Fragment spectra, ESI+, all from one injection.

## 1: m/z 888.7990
{"peaks": [[67.0551, 7, "C5H7+"], [69.0708, 5, "C5H9+"], [71.0864, 7, "C5H11+"], [81.0706, 9, "C6H9+"], [83.0864, 6, "C6H11+"], [85.1019, 4], [88.1128, 100], [95.0862, 12, "C7H11+"], [97.1019, 3], [102.1285, 12], [109.1018, 6, "C8H13+"], [523.4730, 8, "C33H63O4+"], [551.5043, 4], [575.5084, 4], [577.5193, 7, "C37H69O4+"], [615.4773, 10], [616.4810, 3], [643.5059, 3]]}
Call: Best ion formula, uncertain: C56H106NO6+. RT 15.9 min.

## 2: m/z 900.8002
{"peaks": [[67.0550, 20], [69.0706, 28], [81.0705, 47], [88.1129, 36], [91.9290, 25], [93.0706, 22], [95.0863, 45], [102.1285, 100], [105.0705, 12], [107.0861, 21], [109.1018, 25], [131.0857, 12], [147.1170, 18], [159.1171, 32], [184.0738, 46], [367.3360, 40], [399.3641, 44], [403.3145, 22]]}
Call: By mass alone: 131.0857 C10H11+, 109.1018 C8H13+, 107.0861 C8H11+, 105.0705 C8H9+, 102.1285 C6H16N+, 95.0863 C7H11+, 93.0706 C7H9+, 88.1129 C5H14N+, 81.0705 C6H9+, 69.0706 C5H9+, 67.0550 C5H7+. No formula scored well. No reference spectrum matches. RT 15.4 min.

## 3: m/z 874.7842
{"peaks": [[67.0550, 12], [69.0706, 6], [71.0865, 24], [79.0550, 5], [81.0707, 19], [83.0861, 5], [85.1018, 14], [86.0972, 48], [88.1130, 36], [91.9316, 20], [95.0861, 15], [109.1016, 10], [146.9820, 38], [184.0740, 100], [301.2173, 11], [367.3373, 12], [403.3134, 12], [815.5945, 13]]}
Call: By mass alone: 109.1016 C8H13+, 95.0861 C7H11+, 88.1130 C5H14N+, 86.0972 C5H12N+, 85.1018 C6H13+, 81.0707 C6H9+, 79.0550 C6H7+, 71.0865 C5H11+, 69.0706 C5H9+, 67.0550 C5H7+. No formula scored well. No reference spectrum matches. RT 14.4 min.

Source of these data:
Organism: Homo sapiens
Instrument: Q-Exactive
Preparation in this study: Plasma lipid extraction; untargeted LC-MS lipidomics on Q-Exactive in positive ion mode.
Clinical group: early-stage lung cancer
Method: positive mode LC-MS, Q-Exactive
Material: plasma
Study: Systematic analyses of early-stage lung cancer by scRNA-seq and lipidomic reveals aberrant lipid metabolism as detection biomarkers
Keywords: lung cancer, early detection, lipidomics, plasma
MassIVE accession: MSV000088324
